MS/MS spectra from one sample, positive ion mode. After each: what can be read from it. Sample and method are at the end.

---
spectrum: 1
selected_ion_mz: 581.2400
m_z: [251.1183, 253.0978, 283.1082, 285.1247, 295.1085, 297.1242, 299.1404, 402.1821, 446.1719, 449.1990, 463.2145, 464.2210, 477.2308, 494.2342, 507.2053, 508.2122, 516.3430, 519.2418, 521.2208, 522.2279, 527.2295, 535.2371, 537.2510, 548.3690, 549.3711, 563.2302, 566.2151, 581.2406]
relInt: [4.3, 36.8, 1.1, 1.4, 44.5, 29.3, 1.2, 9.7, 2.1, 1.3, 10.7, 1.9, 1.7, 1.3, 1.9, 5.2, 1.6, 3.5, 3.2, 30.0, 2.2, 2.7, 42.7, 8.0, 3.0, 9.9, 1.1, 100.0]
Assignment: Mass differences fit H2O to 563.2302, CO2 to 537.2510. Likely formula C33H32N4O6 ([M+H]+, ion C33H33N4O6+). Class: Tetrapyrroles and derivatives. Retention 2.4 min.

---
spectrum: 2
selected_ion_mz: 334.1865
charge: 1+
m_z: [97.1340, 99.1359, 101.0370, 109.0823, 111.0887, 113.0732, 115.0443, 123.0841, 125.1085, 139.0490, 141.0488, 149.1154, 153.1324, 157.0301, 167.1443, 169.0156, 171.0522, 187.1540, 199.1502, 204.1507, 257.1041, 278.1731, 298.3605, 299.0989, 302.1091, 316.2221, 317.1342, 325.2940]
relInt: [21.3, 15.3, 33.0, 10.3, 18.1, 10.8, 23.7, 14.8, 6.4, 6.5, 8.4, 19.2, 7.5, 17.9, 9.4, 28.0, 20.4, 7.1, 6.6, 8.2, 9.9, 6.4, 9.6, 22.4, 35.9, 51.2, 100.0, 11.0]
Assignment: Composition C15H28NO7+; not identified further. This scan alone may not settle the call. Some main peaks are unassigned, so the spectrum may be mixed. Retention 2.4 min.

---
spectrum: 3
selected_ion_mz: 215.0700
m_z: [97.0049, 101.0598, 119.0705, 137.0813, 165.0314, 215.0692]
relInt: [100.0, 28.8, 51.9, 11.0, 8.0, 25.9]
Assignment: Fragments with one fitting formula: 119.0705 C5H11O3+. Formula: undetermined. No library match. Retention 2.4 min.

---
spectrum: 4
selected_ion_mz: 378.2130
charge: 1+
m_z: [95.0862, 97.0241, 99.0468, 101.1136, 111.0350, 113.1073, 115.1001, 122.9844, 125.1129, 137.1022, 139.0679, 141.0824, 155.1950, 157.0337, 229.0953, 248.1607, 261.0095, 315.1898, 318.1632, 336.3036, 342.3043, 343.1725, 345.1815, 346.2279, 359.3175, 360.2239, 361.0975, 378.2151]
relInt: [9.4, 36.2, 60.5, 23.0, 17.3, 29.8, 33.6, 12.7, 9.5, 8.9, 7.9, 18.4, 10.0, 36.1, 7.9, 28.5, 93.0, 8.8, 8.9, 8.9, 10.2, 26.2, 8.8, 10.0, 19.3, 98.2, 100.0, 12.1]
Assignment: Fragments with one fitting formula: 113.1073 C6H13N2+, 95.0862 C7H11+. Formula: undetermined. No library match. Retention 2.4 min.

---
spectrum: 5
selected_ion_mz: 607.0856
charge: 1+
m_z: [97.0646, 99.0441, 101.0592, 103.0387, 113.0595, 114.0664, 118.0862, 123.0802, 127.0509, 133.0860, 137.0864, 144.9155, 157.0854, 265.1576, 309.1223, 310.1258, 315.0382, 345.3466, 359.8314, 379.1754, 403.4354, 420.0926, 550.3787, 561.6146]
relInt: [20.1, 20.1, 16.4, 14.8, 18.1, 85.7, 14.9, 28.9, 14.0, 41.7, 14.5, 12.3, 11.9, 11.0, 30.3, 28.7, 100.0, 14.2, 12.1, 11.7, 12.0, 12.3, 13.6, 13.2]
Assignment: Fragments with one fitting formula: 133.0860 C6H13O3+, 118.0862 C5H12NO2+, 114.0664 C4H8N3O+, 103.0387 C4H7O3+, 99.0441 C5H7O2+. Often a marker: 133.0860 (polyethylene glycol unit); isomers are possible. Formula: undetermined. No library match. Retention 2.5 min.

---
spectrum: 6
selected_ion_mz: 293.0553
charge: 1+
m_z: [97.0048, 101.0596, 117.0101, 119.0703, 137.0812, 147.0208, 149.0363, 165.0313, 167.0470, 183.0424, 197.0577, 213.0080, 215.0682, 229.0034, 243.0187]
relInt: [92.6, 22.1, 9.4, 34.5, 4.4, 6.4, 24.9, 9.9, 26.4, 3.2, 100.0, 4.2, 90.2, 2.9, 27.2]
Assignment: Reads as inorganic or metal-containing ion. This scan alone may not settle the call. Retention 2.5 min.

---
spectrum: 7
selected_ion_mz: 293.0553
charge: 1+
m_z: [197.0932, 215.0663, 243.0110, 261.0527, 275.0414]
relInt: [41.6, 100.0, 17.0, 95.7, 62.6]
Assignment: Reads as inorganic or metal-containing ion. This scan alone may not settle the call. Retention 2.5 min.

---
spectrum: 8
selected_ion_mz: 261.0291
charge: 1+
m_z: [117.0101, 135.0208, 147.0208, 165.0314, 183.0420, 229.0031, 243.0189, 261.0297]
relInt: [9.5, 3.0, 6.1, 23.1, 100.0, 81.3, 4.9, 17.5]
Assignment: Reads as metal adduct ion. Retention 2.5 min.

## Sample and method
Species: Homo sapiens
MS platform: LTQ Velos ETD
Sample: clinical group: reference population, no known metabolic disease; material: blood plasma; method: LC-MS/MS lipidomics positive mode
Dataset: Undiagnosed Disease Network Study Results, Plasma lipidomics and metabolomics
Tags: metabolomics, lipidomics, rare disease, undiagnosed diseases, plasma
